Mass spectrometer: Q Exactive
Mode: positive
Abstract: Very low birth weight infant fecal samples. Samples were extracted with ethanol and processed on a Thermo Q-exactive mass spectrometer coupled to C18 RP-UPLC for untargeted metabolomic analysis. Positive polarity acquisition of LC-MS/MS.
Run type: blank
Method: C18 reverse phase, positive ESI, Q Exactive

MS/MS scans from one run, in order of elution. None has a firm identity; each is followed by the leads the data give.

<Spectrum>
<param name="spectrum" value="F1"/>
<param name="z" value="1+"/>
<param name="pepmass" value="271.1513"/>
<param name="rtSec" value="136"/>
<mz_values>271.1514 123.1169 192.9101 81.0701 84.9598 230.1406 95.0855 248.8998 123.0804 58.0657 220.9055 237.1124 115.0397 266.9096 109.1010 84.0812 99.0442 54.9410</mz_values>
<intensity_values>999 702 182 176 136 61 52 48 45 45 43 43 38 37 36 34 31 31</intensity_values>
<annotation>"precursor" "C9H15+" "" "C6H9+" "" "" "C7H11+" "" "C8H11O+" "" "" "" "C5H7O3+" "" "C8H13+" "" "C5H7O2+" ""</annotation>
</Spectrum>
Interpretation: Ion C12H24NaO5+, likely [M+Na]+ of C12H24O5; structure open. A better scan would help confirm this.

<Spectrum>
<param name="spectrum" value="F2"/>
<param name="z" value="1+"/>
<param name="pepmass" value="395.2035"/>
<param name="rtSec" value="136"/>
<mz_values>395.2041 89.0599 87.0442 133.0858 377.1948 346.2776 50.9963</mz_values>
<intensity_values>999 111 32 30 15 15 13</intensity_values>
<annotation>"precursor" "C4H9O2+" "C4H7O2+" "C6H13O3+" "C19H30NaO6+" "" ""</annotation>
</Spectrum>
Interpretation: Ion C19H32NaO7+, likely [M+Na]+ of C19H32O7; structure open. This ion alone may not settle the call.

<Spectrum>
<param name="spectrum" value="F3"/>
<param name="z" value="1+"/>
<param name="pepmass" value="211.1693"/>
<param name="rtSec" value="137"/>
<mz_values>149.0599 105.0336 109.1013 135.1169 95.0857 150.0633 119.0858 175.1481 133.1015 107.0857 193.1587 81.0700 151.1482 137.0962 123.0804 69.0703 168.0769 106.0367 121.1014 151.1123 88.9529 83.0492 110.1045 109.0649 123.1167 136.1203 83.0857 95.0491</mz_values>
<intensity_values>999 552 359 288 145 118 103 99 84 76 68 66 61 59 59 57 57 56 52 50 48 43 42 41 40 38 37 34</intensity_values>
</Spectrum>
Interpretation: Ion C13H23O2+, likely [M+H]+ of C13H22O2; structure open.

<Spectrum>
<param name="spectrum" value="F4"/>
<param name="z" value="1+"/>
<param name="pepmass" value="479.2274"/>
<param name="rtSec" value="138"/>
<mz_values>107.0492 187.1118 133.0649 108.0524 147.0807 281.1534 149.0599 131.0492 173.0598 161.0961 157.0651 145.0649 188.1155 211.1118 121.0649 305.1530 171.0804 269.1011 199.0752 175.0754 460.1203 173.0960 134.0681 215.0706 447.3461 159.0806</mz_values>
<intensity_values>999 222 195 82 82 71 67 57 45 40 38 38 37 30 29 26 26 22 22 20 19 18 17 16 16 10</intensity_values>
<annotation>"C7H7O+" "C13H15O+" "C9H9O+" "" "C10H11O+" "C19H21O2+" "C9H9O2+" "C9H7O+" "C11H9O2+" "C11H13O+" "" "" "" "" "" "" "" "" "" "" "" "" "" "" "" ""</annotation>
</Spectrum>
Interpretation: Tentatively OCC1OC(OC(CCc2ccc(O)cc2)CC(O)CCc2ccc(O)cc2)C(O)C(O)C1O or a related isomer (C25H34O9, [M+H]+).
Ranked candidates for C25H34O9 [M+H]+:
  0.19 OCC1OC(OC(CCc2ccc(O)cc2)CC(O)CCc2ccc(O)cc2)C(O)C(O)C1O
  0.81 other

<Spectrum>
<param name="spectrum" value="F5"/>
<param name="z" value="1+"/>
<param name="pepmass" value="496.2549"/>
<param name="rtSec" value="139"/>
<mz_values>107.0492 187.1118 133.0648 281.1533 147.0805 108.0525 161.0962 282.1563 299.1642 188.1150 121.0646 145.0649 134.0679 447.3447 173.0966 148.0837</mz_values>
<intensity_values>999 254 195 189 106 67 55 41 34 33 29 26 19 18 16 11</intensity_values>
<annotation>"C7H7O+" "C13H15O+" "C9H9O+" "" "C10H11O+" "" "C11H13O+" "" "" "" "" "" "" "" "" ""</annotation>
</Spectrum>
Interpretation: Tentatively OCC1OC(OC(CCc2ccc(O)cc2)CC(O)CCc2ccc(O)cc2)C(O)C(O)C1O or a related isomer (C25H34O9, [M+NH4]+).
Ranked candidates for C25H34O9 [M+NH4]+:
  0.52 OCC1OC(OC(CCc2ccc(O)cc2)CC(O)CCc2ccc(O)cc2)C(O)C(O)C1O
  0.06 OCC1OC(OC(CCc2ccc(O)cc2)C(O)CCCc2ccc(O)cc2)C(O)C(O)C1O
  0.42 other

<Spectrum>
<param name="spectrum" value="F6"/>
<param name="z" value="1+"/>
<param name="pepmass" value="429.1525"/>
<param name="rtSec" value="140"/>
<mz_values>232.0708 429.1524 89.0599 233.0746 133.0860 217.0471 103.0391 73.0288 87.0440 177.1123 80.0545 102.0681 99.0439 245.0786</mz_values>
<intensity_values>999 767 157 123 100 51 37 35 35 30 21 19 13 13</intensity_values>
<annotation>"C11H13NaO4+•" "precursor" "C4H9O2+" "" "C6H13O3+" "C10H10NaO4+" "" "" "" "" "" "" "" ""</annotation>
</Spectrum>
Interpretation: Tentatively COc1cc(C(O)C(CO)Oc2c(OC)cc(C=CCO)cc2OC)ccc1O (C21H26O8, [M+Na]+).
Ranked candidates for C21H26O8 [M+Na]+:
  0.57 COc1cc(C(O)C(CO)Oc2c(OC)cc(C=CCO)cc2OC)ccc1O
  0.04 COc1ccc(C(O)C(CO)Oc2c(OC)cc(C=CCO)cc2OC)cc1O
  0.39 other

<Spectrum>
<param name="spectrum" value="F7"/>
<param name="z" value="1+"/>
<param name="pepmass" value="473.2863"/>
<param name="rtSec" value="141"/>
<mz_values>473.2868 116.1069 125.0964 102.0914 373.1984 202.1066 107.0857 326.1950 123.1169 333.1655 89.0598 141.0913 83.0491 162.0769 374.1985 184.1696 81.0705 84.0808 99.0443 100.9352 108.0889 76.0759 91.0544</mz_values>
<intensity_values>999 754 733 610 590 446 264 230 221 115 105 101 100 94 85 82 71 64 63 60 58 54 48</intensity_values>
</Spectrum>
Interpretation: Small ions: 141.0913 C8H13O2+, 123.1169 C9H15+, 107.0857 C8H11+, 91.0544 C7H7+, 89.0598 C4H9O2+, 84.0808 C5H10N+, 81.0705 C6H9+, 76.0759 C3H10NO+. Formula candidates: C23H41N2O8+ (95% of fragment height). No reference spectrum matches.

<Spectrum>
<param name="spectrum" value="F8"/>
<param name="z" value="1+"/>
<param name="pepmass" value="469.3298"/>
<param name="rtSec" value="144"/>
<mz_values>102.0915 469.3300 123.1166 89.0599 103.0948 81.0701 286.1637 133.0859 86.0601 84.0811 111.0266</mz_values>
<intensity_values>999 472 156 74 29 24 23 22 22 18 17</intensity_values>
<annotation>"C5H12NO+" "precursor" "C9H15+" "" "" "" "" "" "" "" ""</annotation>
</Spectrum>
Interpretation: Tentative composition C25H45N2O6+.

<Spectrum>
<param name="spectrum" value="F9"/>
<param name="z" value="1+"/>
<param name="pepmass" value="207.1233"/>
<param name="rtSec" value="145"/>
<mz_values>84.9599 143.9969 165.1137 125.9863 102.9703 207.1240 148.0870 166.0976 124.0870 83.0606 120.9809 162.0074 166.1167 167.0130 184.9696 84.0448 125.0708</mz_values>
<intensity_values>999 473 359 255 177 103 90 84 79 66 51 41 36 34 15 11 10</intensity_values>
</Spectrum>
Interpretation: Tentative composition C9H19O5+. This ion alone may not settle the call. Some main peaks are unassigned, so the spectrum may be mixed.

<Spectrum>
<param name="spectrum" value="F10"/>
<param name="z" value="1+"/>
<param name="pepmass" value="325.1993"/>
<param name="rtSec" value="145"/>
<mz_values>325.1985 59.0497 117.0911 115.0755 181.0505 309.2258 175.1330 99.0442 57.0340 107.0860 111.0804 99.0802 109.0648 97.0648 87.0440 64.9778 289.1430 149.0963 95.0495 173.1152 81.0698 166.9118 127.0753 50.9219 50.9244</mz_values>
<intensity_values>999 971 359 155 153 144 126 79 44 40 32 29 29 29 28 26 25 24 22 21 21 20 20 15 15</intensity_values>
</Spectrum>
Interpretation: Small ions: 59.0497 C3H7O+. Formula candidates: C18H29O5+ (85% of fragment height). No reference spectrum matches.

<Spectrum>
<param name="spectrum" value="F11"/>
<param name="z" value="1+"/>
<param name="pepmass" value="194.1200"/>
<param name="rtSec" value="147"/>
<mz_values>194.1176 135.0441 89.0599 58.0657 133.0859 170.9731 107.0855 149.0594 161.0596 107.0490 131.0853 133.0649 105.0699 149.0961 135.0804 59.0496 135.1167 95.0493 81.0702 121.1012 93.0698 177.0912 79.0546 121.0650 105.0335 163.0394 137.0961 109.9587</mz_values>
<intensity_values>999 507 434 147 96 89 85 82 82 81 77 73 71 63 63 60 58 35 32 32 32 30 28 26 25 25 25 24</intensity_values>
<annotation>"precursor" "C8H7O2+" "" "C3H8N+" "" "" "C8H11+" "C9H9O2+" "" "C7H7O+" "C10H11+" "C9H9O+" "C8H9+" "C10H13O+" "C9H11O+" "C3H7O+" "C10H15+" "C6H7O+" "C6H9+" "C9H13+" "C7H9+" "C11H13O2+" "C6H7+" "C8H9O+" "C7H5O+" "" "C9H13O+" ""</annotation>
</Spectrum>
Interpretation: Ion C11H16NO2+, likely [M+H]+ of C11H15NO2; structure open.

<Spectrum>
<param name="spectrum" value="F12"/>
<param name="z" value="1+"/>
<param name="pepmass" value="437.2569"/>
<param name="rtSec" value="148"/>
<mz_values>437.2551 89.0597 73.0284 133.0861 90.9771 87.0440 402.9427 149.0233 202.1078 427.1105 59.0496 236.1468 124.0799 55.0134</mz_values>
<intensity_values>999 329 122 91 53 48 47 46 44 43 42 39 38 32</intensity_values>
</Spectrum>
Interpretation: Small ions: 89.0597 C4H9O2+, 87.0440 C4H7O2+, 73.0284 C3H5O2+, 59.0496 C3H7O+. Possible markers: 89.0597 (polyethylene glycol unit). No formula scored well. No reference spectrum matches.

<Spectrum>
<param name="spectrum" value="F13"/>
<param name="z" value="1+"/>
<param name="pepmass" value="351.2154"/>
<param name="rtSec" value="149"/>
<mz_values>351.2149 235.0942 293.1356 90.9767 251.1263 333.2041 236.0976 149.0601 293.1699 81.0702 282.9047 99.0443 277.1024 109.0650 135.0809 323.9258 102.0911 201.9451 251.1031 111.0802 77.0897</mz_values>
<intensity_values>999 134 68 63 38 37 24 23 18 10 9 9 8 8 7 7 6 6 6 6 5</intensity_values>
<annotation>"precursor" "C11H16NaO4+" "C14H22NaO5+" "" "C12H20NaO4+" "C18H30NaO4+" "" "C9H9O2+" "" "C6H9+" "" "C5H7O2+" "" "C7H9O+" "C9H11O+" "" "" "" "" "C7H11O+" ""</annotation>
</Spectrum>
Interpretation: Ion C18H32NaO5+, likely [M+Na]+ of C18H32O5; structure open.

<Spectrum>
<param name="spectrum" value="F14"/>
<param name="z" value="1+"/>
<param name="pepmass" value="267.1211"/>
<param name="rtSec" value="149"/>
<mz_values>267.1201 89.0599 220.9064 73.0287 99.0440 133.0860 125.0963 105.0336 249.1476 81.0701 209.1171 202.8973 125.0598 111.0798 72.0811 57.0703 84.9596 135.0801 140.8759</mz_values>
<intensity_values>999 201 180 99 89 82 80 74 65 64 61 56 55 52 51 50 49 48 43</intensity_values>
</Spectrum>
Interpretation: Small ions: 89.0599 C4H9O2+, 81.0701 C6H9+, 73.0287 C3H5O2+, 72.0811 C4H10N+, 57.0703 C4H9+. Possible markers: 89.0599 (polyethylene glycol unit). No formula scored well. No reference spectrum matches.

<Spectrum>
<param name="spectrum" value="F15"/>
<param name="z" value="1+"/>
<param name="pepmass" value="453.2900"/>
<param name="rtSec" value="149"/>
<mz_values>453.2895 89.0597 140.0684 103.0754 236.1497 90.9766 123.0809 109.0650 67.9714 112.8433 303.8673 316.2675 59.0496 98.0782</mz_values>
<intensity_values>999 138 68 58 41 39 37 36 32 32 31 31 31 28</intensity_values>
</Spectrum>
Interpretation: Small ions: 123.0809 C8H11O+, 89.0597 C4H9O2+, 59.0496 C3H7O+. Possible markers: 89.0597 (polyethylene glycol unit). No formula scored well. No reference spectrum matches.

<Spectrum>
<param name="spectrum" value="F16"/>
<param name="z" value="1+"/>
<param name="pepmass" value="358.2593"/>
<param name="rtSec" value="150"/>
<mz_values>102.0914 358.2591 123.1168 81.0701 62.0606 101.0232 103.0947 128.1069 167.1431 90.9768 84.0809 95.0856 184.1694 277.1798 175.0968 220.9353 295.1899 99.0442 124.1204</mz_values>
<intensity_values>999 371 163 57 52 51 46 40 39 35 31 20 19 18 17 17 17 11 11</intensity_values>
<annotation>"C5H12NO+" "precursor" "C9H15+" "C6H9+" "C2H8NO+" "C4H5O3+" "" "C7H14NO+" "" "" "" "" "" "" "" "" "" "" ""</annotation>
</Spectrum>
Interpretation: Tentative composition C19H36NO5+.
Ranked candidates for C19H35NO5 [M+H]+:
  0.12 CCCCOC(=O)CCC(=O)OC1CC(C)(C)N(CCO)C(C)(C)C1 (in silico)
  0.88 other

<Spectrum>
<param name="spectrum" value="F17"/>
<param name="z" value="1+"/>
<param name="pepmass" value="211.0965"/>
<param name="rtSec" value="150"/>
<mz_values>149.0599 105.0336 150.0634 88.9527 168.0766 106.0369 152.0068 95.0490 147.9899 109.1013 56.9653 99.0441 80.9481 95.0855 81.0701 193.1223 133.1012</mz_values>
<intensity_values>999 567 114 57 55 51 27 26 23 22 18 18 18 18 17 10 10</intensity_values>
<annotation>"C9H9O2+" "C7H5O+" "" "" "" "" "" "" "" "" "" "" "" "" "" "" ""</annotation>
</Spectrum>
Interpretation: Tentatively 2-(2-Hydroxyethoxy)ethyl benzoate, O=C(OCCOCCO)c1ccccc1 or a related isomer (C11H14O4, [M+H]+). Likely class: Benzene and substituted derivatives.
Ranked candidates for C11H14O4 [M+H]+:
  0.44 2-(2-Hydroxyethoxy)ethyl benzoate, O=C(OCCOCCO)c1ccccc1
  0.56 other

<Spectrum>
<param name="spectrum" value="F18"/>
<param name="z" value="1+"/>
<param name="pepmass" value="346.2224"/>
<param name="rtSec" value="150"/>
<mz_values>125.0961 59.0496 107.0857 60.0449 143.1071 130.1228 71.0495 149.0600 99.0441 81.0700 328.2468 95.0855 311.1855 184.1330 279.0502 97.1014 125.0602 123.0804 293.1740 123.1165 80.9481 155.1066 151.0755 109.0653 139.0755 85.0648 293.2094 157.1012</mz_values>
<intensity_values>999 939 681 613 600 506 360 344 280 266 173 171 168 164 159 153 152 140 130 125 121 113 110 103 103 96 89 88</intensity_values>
<annotation>"C8H13O+" "C3H7O+" "C8H11+" "" "C8H15O2+" "" "C4H7O+" "C9H9O2+" "C5H7O2+" "C6H9+" "" "C7H11+" "C17H27O5+" "C10H18NO2+" "" "C7H13+" "C7H9O2+" "C8H11O+" "C17H25O4+" "C9H15+" "" "C9H15O2+" "C9H11O2+" "C7H9O+" "C8H11O2+" "C5H9O+" "" "C12H13+"</annotation>
</Spectrum>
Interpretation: Tentative composition C17H32NO6+.

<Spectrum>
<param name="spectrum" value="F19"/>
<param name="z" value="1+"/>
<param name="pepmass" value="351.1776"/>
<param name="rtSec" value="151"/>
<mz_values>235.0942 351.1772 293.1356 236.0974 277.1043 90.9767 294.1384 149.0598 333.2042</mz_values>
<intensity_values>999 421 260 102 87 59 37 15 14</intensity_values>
<annotation>"C11H16NaO4+" "precursor" "C14H22NaO5+" "" "C13H18NaO5+" "" "" "" ""</annotation>
</Spectrum>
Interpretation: Ion C17H28NaO6+, likely [M+Na]+ of C17H28O6; structure open.
